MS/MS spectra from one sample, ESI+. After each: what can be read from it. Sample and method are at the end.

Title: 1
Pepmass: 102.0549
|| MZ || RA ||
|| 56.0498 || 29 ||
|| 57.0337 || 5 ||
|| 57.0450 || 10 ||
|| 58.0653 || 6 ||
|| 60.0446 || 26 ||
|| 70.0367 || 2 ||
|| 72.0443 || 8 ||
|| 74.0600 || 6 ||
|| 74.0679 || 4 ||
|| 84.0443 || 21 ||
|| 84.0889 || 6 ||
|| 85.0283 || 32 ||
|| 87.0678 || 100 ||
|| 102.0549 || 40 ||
C4H8NO2+; most likely C4H7NO2 as [M+H]+. No structure assigned. Estimated probability 0.89. RT 1.9 min.
Annotated peaks: 56.0498: C3H6N+ loss of CH2O2 | 57.0337: C3H5O+ loss of CH3NO | 58.0653: C3H8N+ loss of CO2 | 60.0446: C2H6NO+ loss of C2H2O | 72.0443: C3H6NO+ loss of CH2O | 74.0600: C3H8NO+ loss of CO | 84.0443: C4H6NO+ loss of H2O | 85.0283: C4H5O2+ loss of NH3 | 102.0549: C4H8NO2+ precursor
Chance of each structure for C4H7NO2 [M+H]+: Acetoacetamide, CC(=O)CC(N)=O: 0.09 | 4-aminooxolan-2-one, NC1COC(=O)C1: 0.06 | Diacetamide, CC(=O)NC(C)=O: 0.05 | N-[(E)-2-hydroxyethenyl]acetamide, CC(=O)NC=CO: 0.03 | not listed: 0.77

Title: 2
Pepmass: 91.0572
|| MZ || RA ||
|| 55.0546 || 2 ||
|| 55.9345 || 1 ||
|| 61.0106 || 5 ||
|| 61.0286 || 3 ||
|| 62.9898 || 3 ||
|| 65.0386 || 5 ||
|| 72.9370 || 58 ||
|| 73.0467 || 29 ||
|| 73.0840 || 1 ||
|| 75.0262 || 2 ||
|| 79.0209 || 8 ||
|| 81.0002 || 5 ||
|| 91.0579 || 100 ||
Mass differences fit H2O to 73.0467. RT 1.8 min.

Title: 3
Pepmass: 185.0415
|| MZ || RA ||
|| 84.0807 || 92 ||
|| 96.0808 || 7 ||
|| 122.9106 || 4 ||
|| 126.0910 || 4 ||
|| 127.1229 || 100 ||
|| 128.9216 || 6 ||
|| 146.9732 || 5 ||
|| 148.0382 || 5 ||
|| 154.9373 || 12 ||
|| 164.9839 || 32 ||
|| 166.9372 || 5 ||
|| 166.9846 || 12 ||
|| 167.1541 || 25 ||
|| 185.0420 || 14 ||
Not annotated. RT 1.8 min.

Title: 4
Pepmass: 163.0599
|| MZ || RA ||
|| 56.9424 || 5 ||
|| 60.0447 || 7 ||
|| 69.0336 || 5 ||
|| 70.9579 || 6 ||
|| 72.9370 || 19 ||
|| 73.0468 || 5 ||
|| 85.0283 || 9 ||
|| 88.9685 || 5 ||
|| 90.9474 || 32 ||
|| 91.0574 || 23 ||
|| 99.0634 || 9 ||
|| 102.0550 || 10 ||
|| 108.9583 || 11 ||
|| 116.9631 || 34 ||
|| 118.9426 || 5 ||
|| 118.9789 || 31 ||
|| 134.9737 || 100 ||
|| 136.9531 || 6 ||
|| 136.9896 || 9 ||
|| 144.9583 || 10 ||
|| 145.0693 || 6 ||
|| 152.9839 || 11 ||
Tentative composition C6H11O5+. Much of the strong signal is not assigned to this ion. RT 1.9 min.

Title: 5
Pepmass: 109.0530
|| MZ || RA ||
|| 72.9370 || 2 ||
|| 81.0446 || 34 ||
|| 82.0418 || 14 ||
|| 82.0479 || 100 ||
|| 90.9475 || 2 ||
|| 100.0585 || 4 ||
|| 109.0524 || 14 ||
Mass differences fit HCN to 82.0418. RT 1.8 min.

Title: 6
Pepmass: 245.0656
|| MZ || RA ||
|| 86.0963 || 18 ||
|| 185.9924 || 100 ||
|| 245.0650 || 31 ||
Tentative composition C7H15N2NaO4P+. Estimated probability 0.54. RT 1.9 min.
Annotated peaks: 86.0963: C5H12N+ loss of C2H3NNaO4P | 185.9924: C4H6NNaO4P+ loss of C3H9N | 245.0650: C7H15N2NaO4P+ precursor
Chance of each structure for C7H15N2O4P [M+Na]+: C[N+](C)(C)CCOP(=O)([O-])OCC#N (in silico): 0.15 | not listed: 0.85

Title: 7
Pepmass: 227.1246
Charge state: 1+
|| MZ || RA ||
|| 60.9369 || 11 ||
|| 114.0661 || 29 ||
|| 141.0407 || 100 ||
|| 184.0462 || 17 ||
Tentative composition C8H15N6O2+. Estimated probability 0.54. RT 1.9 min.
Annotated peaks: 114.0661: C4H8N3O+ loss of C4H7N3O | 141.0407: C4H5N4O2+ loss of C4H10N2

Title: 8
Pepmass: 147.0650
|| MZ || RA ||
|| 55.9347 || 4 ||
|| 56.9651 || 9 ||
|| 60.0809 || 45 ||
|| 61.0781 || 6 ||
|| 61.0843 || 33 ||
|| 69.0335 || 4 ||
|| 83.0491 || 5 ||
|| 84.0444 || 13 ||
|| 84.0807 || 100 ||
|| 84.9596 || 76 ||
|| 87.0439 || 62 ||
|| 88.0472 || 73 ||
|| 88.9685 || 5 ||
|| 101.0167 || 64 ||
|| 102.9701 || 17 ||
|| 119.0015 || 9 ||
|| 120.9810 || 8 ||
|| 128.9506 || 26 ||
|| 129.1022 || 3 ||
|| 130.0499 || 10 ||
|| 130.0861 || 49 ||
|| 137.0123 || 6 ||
Mass differences fit C2H4O2 to 87.0439. Fragments with one fitting formula: 87.0439 C4H7O2+, 84.0807 C5H10N+, 84.0444 C4H6NO+, 83.0491 C5H7O+. Commonly read as 84.0807 (lysine or pipecolate immonium), though other structures fit. RT 1.9 min.

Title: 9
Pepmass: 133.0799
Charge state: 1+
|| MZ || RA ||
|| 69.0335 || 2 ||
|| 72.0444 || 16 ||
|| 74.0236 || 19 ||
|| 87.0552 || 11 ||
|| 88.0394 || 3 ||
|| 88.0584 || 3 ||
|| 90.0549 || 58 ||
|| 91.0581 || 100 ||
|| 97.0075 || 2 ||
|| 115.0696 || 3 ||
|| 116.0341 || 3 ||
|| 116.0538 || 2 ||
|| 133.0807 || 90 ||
The ion is C4H10N3O2+. Class: Carboxylic acids and derivatives. The selected precursor is its M+1 isotope peak. Estimated probability 0.98. RT 1.9 min.

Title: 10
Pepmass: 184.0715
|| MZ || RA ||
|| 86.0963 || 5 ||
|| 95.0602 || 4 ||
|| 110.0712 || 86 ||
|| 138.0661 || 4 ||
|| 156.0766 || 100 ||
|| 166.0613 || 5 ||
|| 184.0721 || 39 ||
[M+H]+ of C7H9N3O3, probably 2-formamido-3-(1H-imidazol-5-yl)propanoic acid, O=CNC(Cc1cnc[nH]1)C(=O)O. Class: Carboxylic acids and derivatives. Estimated probability 0.75. RT 1.9 min.
Annotated peaks: 110.0712: C5H8N3+ histidine immonium | 138.0661: C6H8N3O+ loss of CH2O2 | 156.0766: C6H10N3O2+ loss of CO | 166.0613: C7H8N3O2+ loss of H2O | 184.0721: C7H10N3O3+ precursor
Chance of each structure for C7H9N3O3 [M+H]+: 2-formamido-3-(1H-imidazol-5-yl)propanoic acid, O=CNC(Cc1cnc[nH]1)C(=O)O: 0.75 | not listed: 0.25

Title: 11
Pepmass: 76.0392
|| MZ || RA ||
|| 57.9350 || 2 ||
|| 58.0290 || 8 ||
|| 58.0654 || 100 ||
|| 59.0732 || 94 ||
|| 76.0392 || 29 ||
The ion is C2H6NO2+. Much of the strong signal is not assigned to this ion. RT 1.8 min.

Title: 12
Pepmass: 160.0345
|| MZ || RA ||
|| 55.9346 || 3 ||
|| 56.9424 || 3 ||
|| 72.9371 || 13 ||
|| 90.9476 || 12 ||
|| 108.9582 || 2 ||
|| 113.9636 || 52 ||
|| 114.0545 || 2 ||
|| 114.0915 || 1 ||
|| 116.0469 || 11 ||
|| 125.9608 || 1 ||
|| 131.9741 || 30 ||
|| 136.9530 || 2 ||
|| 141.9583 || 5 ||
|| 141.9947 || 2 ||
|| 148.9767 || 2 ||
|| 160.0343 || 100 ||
Reads as inorganic or metal-containing ion. Estimated probability 0.80. RT 1.9 min.

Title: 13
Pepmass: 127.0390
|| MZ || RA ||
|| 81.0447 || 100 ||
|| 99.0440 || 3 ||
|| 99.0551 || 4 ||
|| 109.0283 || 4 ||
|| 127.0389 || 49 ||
The ion is C6H7O3+. Much of the strong signal is not assigned to this ion. RT 1.9 min.

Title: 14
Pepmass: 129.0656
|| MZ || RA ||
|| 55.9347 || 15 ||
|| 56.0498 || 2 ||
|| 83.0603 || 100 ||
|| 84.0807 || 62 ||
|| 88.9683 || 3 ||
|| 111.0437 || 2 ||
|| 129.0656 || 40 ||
C5H9N2O2+; most likely C5H8N2O2 as [M+H]+. No structure assigned. Class: Carboxylic acids and derivatives. This scan alone may not settle the call. Estimated probability 0.82. RT 1.9 min.
Annotated peaks: 83.0603: C4H7N2+ loss of CH2O2 | 129.0656: C5H9N2O2+ precursor
Chance of each structure for C5H8N2O2 [M+H]+: 1,4,5,6-tetrahydropyridazine-6-carboxylic acid, O=C(O)C1CCC=NN1: 0.08 | 3-methyl-4,5-dihydro-1H-pyrazole-5-carboxylic acid, CC1=NNC(C(=O)O)C1: 0.07 | 1,2,5,6-tetrahydropyrimidine-6-carboxylic acid, O=C(O)C1CC=NCN1: 0.07 | 2-Amino-4-cyanobutanoic acid, N#CCCC(N)C(=O)O: 0.06 | not listed: 0.72

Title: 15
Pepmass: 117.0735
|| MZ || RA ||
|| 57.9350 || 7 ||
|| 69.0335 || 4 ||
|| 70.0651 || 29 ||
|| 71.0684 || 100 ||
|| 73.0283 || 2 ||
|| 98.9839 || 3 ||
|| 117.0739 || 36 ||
The ion is C5H10NO2+. The selected precursor is its M+1 isotope peak. RT 1.8 min.

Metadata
Sample origin: Homo sapiens
Preparation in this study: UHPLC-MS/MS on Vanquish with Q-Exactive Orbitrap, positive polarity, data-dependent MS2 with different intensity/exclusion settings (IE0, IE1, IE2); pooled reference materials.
Material: serum
Method: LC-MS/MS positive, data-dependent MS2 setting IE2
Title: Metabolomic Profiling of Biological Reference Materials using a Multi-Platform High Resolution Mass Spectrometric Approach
